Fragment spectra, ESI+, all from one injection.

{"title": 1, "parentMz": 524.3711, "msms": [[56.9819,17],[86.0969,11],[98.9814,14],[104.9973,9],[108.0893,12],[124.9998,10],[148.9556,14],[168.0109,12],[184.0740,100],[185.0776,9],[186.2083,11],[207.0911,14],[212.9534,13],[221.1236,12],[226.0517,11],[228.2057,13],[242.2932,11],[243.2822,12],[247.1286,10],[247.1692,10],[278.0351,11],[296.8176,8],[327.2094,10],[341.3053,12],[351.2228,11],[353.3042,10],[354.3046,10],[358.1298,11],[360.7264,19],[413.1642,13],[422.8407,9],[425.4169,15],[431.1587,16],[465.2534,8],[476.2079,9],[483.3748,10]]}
Peaks explained: 341.3053 C21H41O3+, 184.0740 C5H15NO4P+. The ion is C26H55NO7P+. Some main peaks are unassigned, so the spectrum may be mixed. RT = 7.3 min

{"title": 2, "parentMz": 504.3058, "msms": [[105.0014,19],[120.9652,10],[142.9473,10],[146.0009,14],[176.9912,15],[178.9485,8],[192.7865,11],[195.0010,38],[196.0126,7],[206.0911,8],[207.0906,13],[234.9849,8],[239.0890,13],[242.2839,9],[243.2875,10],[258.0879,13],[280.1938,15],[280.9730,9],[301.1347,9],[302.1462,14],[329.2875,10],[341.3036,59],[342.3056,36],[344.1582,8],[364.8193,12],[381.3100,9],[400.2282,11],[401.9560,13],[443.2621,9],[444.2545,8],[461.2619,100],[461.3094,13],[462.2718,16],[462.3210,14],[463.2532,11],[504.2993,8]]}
Fragment formulas: 461.2619 C21H43NaO7P+, 381.3100 C20H46O4P+, 341.3036 C21H41O3+, 242.2839 C16H36N+, 176.9912 C3H7NaO5P+, 146.0009 C4H5NO3P+. Likely the lipid LPE 18:0 (C23H48NO7P, [M+Na]+). Confidence 0.82. RT = 7.3 min

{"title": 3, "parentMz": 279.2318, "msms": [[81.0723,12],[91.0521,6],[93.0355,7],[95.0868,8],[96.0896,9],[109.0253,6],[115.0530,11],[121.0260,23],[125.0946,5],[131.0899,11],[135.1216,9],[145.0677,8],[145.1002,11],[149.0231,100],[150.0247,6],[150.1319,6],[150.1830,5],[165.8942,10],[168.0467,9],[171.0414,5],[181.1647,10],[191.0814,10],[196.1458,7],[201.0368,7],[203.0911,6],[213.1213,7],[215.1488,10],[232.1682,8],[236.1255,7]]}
Tentative composition C18H31O2+. This scan alone may not settle the call. Some main peaks are unassigned, so the spectrum may be mixed. RT = 7.4 min

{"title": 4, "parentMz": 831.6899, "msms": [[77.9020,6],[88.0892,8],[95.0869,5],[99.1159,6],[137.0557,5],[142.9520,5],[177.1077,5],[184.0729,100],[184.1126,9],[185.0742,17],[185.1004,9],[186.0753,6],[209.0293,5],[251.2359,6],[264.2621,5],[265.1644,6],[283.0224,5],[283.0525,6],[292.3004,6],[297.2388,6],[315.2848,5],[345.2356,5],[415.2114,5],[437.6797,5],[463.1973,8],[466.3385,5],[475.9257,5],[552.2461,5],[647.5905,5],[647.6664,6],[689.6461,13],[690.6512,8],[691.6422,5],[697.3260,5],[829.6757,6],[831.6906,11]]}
A weak lead: SM 42:1;O3, C47H95N2O7P, [M+H]+. This scan alone may not settle the call. Confidence 0.67. RT = 7.8 min

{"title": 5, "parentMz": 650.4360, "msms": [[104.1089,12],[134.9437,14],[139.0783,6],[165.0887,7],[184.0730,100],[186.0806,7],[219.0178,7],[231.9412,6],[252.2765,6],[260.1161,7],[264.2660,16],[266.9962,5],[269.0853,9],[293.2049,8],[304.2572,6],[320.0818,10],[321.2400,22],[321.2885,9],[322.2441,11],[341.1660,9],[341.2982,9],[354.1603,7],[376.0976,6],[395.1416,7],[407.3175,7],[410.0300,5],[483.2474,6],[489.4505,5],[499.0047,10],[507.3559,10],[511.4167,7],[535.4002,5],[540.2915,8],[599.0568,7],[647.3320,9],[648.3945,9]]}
Likely the lipid PC 25:1;O (C33H64NO9P, [M+H]+). This scan alone may not settle the call. Confidence 0.70. RT = 7.8 min

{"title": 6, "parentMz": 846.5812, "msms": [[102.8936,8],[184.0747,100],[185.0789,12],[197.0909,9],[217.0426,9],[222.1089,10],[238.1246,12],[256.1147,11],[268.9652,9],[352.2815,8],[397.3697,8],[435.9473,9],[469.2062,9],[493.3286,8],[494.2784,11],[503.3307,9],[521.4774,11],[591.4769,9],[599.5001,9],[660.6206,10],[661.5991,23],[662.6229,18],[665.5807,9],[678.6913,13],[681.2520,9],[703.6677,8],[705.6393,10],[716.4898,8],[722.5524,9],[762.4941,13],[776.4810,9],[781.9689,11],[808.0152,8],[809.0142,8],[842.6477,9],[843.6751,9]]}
Tentative composition C47H86KNO7P+. This ion alone may not settle the call. Confidence 0.60. RT = 8.0 min

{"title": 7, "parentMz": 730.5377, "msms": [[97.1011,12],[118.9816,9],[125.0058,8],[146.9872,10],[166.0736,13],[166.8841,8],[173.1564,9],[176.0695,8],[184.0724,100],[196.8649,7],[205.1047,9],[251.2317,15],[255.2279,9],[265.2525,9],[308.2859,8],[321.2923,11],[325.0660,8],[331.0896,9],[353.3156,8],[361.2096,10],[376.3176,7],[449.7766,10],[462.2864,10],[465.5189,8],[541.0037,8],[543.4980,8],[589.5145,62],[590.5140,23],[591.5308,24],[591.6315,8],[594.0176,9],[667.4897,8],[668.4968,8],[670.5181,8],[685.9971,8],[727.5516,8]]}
Tentative composition C40H77NO8P+. Class: Glycerophospholipids. Confidence 0.84. RT = 8.0 min

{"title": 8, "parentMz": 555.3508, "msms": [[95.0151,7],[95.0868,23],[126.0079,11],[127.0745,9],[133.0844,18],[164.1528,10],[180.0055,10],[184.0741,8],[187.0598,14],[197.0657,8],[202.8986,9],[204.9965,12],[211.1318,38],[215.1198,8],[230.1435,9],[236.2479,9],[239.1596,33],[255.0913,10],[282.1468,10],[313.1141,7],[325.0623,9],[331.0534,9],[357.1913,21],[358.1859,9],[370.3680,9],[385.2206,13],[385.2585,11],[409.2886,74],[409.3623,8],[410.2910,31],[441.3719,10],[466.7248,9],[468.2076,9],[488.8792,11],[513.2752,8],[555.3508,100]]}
The ion is C28H52NaO9+. This scan alone may not settle the call. RT = 8.1 min

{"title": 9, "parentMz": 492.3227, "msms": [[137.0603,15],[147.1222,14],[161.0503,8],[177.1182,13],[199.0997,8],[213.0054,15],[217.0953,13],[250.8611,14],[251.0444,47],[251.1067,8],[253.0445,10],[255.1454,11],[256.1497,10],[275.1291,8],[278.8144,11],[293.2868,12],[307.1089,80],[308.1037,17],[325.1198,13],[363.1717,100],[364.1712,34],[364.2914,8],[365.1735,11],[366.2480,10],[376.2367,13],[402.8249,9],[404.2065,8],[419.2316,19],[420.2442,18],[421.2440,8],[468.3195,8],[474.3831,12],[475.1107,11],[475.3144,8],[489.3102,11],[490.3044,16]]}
Peaks explained: 419.2316 C26H31N2O3+, 376.2367 C24H30N3O+, 363.1717 C22H23N2O3+, 308.1037 C17H14N3O3+, 307.1089 C18H15N2O3+, 137.0603 C8H9O2+. Tentative composition C30H42N3O3+. Confidence 0.63. RT = 8.2 min

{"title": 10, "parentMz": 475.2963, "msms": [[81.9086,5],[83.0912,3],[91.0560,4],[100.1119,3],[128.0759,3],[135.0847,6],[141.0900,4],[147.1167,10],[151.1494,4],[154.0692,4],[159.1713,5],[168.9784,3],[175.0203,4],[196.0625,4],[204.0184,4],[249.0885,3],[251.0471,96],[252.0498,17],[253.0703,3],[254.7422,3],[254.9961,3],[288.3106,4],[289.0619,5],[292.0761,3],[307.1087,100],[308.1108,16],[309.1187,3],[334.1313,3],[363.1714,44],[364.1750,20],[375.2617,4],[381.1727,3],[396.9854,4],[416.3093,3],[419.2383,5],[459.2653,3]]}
Tentative composition C28H44O4P+. This scan alone may not settle the call. Confidence 0.80. RT = 8.3 min.
Structure candidates for C28H43O4P [M+H]+, most likely first: CC(C)(C)CC(C)(C)c1ccc(OP(=O)(O)Oc2ccc(C(C)(C)CC(C)(C)C)cc2)cc1 0.15 | bis(4-tert-butylphenyl) 2-ethylhexyl phosphate, CCCCC(CC)COP(=O)(Oc1ccc(C(C)(C)C)cc1)Oc1ccc(C(C)(C)C)cc1 0.10 | bis(2,4-ditert-butylphenyl) hydrogen phosphate, CC(C)(C)c1ccc(OP(=O)(O)Oc2ccc(C(C)(C)C)cc2C(C)(C)C)c(C(C)(C)C)c1 0.04 | bis(4-octylphenyl) hydrogen phosphate, CCCCCCCCc1ccc(OP(=O)(O)Oc2ccc(CCCCCCCC)cc2)cc1 0.03 | not listed 0.68

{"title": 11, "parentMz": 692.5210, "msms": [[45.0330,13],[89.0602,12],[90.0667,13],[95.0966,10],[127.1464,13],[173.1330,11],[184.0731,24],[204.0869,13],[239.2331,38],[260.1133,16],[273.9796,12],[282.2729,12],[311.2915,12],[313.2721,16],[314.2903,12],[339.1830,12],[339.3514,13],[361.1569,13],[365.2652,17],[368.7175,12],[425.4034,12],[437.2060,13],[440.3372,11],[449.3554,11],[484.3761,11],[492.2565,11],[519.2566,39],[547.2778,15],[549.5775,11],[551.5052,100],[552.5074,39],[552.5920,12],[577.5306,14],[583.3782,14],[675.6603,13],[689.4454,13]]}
Fragments: 577.5306 C34H74O4P+, 551.5052 C35H67O4+, 313.2721 C19H37O3+, 184.0731 C5H15NO4P+. The ion is C37H75NO8P+. RT = 8.3 min

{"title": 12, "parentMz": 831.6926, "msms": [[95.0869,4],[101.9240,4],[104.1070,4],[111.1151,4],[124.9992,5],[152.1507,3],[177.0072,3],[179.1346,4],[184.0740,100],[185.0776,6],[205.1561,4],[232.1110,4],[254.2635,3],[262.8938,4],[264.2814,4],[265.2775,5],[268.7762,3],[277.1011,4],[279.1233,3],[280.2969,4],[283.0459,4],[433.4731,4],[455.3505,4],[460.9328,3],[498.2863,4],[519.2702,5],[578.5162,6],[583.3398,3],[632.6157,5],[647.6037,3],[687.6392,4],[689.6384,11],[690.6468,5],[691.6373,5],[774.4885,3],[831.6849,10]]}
Fragment formulas: 578.5162 C36H68NO4+, 184.0740 C5H15NO4P+, 104.1070 C5H14NO+, 95.0869 C7H11+. Ion C47H96N2O7P+, likely [M+H]+ of C47H95N2O7P; structure open. Confidence 0.75. RT = 8.3 min

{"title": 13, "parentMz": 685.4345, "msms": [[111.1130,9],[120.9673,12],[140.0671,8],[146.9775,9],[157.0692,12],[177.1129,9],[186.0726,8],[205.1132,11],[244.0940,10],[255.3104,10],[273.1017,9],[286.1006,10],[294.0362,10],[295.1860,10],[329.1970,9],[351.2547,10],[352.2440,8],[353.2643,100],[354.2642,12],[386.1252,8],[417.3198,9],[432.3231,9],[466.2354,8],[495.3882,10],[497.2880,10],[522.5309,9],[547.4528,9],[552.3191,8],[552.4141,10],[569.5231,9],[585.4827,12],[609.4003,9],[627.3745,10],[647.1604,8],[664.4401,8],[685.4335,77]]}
Tentative composition C42H63NaO4P+. This ion alone may not settle the call. RT = 8.4 min

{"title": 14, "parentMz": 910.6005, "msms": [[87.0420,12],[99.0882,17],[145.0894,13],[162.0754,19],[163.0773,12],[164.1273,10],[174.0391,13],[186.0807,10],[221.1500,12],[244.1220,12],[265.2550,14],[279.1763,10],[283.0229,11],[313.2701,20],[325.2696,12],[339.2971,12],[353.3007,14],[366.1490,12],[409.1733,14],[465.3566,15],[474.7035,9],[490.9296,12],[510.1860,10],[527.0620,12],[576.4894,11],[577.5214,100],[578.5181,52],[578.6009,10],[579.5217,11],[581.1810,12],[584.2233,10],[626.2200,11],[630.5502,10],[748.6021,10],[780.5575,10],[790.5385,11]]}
Tentative composition C46H89NO14P+. Confidence 0.58. RT = 8.5 min.
Structure candidates for C46H88NO14P [M+H]+, most likely first: CCCCCCC=CCCCCCCCCCC(=O)OCC(COP(=O)(O)OCC(CO)OC1OC(CO)C(O)C(O)C1N)OC(=O)CCCCCCCCCCCCCCC 0.20 | not listed 0.80

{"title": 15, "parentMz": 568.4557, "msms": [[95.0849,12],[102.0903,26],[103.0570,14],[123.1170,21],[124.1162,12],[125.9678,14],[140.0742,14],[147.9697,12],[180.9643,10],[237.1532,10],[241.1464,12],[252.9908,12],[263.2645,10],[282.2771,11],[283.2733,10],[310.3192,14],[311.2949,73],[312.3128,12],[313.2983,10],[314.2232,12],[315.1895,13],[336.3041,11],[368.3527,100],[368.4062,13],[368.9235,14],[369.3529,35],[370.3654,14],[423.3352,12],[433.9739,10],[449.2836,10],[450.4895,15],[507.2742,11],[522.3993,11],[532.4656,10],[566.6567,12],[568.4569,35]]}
Ion C33H62NO6+, likely [M+H]+ of C33H61NO6; structure open. This scan alone may not settle the call. Confidence 0.82. RT = 8.5 min.
Structure candidates for C33H61NO6 [M+H]+, most likely first: CCCCCCCCCCCCCCCCCC(=O)OCCN1C(C)(C)CC(OC(=O)CCC(=O)O)CC1(C)C (in silico) 0.18 | not listed 0.82

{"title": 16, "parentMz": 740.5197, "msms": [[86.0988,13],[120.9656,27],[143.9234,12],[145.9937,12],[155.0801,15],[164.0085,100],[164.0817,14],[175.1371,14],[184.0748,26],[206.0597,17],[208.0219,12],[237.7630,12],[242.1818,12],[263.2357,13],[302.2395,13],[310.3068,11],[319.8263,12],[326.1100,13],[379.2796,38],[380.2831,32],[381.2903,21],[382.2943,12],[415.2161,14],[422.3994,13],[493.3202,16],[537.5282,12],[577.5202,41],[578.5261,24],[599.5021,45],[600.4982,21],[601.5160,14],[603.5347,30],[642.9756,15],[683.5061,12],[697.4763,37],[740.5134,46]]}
Tentative composition C39H76NNaO8P+. Class: Glycerophospholipids. Confidence 0.75. RT = 8.5 min

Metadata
Species named by the depositors: Homo sapiens
Mass spectrometer: maXis
Preparation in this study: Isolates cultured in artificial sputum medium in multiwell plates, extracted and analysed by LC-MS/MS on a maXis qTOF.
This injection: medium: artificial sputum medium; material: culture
Study: CF Strains ASM Media
Repository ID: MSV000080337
